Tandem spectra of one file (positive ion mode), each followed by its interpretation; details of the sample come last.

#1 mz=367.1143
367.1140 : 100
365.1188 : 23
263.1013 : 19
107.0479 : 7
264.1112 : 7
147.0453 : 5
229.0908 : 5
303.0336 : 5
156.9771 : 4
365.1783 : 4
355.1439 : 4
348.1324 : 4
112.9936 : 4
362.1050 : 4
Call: Tentative composition C19H20NaO6+. It comes off at 5.7 min.

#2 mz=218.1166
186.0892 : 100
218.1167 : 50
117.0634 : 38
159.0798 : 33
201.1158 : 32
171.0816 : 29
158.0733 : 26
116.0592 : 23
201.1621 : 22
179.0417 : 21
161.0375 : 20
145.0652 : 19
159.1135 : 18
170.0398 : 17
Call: Neutral losses: CH4O to 186.0892. It comes off at 6.0 min.

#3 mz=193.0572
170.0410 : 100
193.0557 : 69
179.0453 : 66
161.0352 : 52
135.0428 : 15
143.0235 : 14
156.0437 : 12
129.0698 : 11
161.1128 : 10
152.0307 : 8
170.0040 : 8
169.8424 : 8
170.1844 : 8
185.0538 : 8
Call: Likely calcium adduct ion: CaC6H17O2S+. It comes off at 6.8 min.

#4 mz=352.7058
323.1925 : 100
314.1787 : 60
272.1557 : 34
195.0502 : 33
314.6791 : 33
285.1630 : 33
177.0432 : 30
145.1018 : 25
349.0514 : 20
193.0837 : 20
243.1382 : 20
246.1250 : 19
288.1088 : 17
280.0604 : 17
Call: No annotation. It comes off at 7.3 min.

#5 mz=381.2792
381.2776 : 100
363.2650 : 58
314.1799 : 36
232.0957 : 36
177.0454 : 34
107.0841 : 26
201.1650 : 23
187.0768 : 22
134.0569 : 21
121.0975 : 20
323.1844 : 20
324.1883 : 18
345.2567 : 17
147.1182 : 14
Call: Neutral losses: 2 H2O to 345.2567. It comes off at 7.4 min.

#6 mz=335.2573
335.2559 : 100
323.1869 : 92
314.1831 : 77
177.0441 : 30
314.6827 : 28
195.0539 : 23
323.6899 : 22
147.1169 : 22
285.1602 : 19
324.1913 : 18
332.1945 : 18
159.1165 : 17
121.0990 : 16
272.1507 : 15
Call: Assigned ions: 159.1165 C12H15+, 147.1169 C11H15+. Tentative composition C21H35O3+. Some main peaks are unassigned, so the spectrum may be mixed. It comes off at 7.4 min.

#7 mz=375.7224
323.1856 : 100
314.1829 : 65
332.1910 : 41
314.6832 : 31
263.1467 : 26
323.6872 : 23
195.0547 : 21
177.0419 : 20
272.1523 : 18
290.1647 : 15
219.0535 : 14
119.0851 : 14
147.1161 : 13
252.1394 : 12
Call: Low-mass fragments fit 147.1161 C11H15+, 119.0851 C9H11+. It comes off at 7.4 min.

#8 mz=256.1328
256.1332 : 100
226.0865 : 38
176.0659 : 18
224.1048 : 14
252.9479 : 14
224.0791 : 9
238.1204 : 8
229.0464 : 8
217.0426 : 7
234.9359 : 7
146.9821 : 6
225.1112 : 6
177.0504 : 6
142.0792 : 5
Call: Composition C16H18NO2+; not identified further. It comes off at 7.5 min.

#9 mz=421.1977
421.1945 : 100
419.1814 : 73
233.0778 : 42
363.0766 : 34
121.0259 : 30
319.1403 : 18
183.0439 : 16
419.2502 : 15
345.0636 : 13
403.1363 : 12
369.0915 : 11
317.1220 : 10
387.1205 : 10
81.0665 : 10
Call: Fragments: 233.0778 C11H14NaO4+, 121.0259 C5H6NaO2+. Tentative composition C24H30NaO5+. It comes off at 7.6 min.

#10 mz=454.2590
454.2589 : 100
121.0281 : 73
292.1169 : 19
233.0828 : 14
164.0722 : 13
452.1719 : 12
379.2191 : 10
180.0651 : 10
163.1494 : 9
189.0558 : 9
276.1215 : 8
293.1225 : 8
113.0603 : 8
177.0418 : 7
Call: Not annotated. It comes off at 8.0 min.

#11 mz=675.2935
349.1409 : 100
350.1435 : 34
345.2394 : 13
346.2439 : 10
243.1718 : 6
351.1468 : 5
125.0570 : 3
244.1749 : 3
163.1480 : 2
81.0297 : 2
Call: Fragments: 349.1409 C22H21O4+, 345.2394 C20H34NaO3+, 243.1718 C15H24NaO+. Tentative composition C40H44NaO8+. It comes off at 8.0 min.

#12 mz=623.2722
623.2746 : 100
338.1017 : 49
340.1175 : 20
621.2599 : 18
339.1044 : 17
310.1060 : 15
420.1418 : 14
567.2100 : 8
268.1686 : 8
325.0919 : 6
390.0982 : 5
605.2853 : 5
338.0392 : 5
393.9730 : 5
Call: Neutral losses: C4H8 to 567.2100. Peaks explained: 567.2100 C28H32ClN6O5+, 420.1418 C19H23ClN5O4+, 390.0982 C22H17ClN3O2+, 325.0919 C16H13N4O4+, 268.1686 C18H22NO+. Tentative composition C32H40ClN6O5+. It comes off at 8.4 min.

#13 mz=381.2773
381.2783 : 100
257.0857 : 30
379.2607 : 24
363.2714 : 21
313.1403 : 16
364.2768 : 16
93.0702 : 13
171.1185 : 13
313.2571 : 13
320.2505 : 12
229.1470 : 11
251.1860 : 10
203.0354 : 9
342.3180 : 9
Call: Tentative composition C26H37O2+. Possibly formed in the source. It comes off at 8.8 min.

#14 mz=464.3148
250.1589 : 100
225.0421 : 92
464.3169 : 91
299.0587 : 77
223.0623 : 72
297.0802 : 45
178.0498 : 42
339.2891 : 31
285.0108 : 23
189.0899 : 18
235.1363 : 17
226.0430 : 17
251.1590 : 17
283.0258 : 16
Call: Reads as siloxane background ion. It comes off at 9.1 min.

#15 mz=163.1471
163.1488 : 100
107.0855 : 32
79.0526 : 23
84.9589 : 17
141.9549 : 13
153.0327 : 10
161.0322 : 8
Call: Neutral losses: C4H8 to 107.0855. Tentative composition C12H19+. A better scan would help confirm this. It comes off at 9.5 min.

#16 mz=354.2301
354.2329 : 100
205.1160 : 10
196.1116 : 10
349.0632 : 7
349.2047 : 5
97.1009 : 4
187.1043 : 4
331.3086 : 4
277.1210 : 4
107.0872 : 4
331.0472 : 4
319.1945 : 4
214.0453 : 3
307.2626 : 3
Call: Low-mass fragments fit 97.1009 C7H13+. It comes off at 9.7 min.

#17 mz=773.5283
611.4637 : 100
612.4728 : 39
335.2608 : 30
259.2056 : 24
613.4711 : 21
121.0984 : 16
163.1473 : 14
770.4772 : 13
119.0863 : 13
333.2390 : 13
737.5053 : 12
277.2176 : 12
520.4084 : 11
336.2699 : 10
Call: Neutral losses: 2 H2O to 737.5053. Low-mass fragments fit 163.1473 C12H19+. It comes off at 10.5 min.

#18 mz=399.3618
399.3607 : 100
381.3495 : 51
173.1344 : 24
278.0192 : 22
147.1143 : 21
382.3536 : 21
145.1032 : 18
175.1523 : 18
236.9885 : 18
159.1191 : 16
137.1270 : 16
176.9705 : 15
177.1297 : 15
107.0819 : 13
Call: Neutral losses: H2O to 381.3495. Tentative composition C28H47O+. Some main peaks are unassigned, so the spectrum may be mixed. It comes off at 10.9 min.

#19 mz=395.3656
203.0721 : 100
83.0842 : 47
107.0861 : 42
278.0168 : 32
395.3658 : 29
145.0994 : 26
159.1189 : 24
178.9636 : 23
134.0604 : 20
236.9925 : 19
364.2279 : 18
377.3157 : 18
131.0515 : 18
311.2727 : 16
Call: No confident match or formula. It comes off at 10.9 min.

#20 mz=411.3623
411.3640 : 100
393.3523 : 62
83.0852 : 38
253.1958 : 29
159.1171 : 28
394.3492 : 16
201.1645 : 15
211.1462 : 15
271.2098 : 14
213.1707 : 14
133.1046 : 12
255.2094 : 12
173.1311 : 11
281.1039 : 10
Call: Neutral losses: H2O to 393.3523. Low-mass fragments fit 83.0852 C6H11+. It comes off at 11.1 min.

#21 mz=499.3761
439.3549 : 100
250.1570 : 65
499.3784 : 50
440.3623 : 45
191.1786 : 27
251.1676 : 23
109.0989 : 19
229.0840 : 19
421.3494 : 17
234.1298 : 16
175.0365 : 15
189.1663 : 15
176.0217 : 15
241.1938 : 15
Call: Neutral losses: C2H4O2 to 439.3549. Main product ions: 439.3549 C30H47O2+, 241.1938 C18H25+, 229.0840 C14H13O3+, 191.1786 C14H23+. Tentative composition C32H51O4+. It comes off at 11.7 min.

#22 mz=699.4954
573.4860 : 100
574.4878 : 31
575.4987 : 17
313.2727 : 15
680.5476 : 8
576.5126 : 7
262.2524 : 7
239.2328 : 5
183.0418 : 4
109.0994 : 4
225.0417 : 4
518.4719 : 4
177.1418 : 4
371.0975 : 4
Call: Main product ions: 573.4860 C37H65O4+, 313.2727 C19H37O3+, 183.0418 C5H12O5P+. Likely CCC=CCC=CCC=CCCCCCCCC(=O)OC(COC(=O)CCCCCCCCCCCCCCC)COP(=O)(O)OCC or a close isomer (C39H71O8P, [M+H]+). Likely class: Glycerophospholipids. It comes off at 11.9 min.
Ranked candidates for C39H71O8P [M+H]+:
  CCC=CCC=CCC=CCCCCCCCC(=O)OC(COC(=O)CCCCCCCCCCCCCCC)COP(=O)(O)OCC (0.31)
  CCCCC=CCC=CCCCCCCCC(=O)OC(COC(=O)CCCCCCCC=CCCCCCCC)COP(=O)(O)OCC (0.14)
  CCCC=CCC=CCCCCCCCC(=O)OC(COC(=O)CCCCCCCC=CCCCCCCCC)COP(=O)(O)OCC (0.04)
  CCC=CCC=CCC=CCCCCCCCCCC(=O)OC(COC(=O)CCCCCCCCCCCCC)COP(=O)(O)OCC (0.04)
  CCCCCC=CCC=CCCCCCCCC(=O)OC(COC(=O)CCCCCCCC=CCCCCCC)COP(=O)(O)OCC (0.03)
  something else (0.44)

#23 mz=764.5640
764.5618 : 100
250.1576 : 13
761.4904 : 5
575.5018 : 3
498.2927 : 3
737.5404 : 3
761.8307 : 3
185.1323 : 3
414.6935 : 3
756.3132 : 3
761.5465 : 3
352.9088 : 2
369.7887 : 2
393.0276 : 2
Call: Composition C42H79NNaO9+; not identified further. This ion alone may not settle the call. It comes off at 12.5 min.

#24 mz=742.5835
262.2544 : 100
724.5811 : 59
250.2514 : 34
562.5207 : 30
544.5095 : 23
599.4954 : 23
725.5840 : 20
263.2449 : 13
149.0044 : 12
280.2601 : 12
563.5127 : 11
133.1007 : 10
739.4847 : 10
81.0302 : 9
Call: Neutral losses: C6H12O6 to 562.5207. Composition C42H80NO9+; not identified further. A better scan would help confirm this. It comes off at 12.5 min.

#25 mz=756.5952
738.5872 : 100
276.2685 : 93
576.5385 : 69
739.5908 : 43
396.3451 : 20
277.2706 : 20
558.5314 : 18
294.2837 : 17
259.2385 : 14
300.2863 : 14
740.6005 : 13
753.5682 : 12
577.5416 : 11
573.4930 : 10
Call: Composition C43H82NO9+; not identified further. It comes off at 12.8 min.

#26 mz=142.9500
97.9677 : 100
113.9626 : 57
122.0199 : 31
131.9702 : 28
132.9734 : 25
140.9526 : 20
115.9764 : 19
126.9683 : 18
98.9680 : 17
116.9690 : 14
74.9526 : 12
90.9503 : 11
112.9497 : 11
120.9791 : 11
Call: Reads as inorganic or metal-containing ion. It comes off at 15.0 min.

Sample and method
Species: Citrus sinensis
Mass spectrometer: maXis 4G
Preparation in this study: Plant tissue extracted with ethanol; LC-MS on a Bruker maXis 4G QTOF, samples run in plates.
Strain: Ruby Red
Health: Survivor
Hlb disease rating: 2.5
Material: Roots
Genotype: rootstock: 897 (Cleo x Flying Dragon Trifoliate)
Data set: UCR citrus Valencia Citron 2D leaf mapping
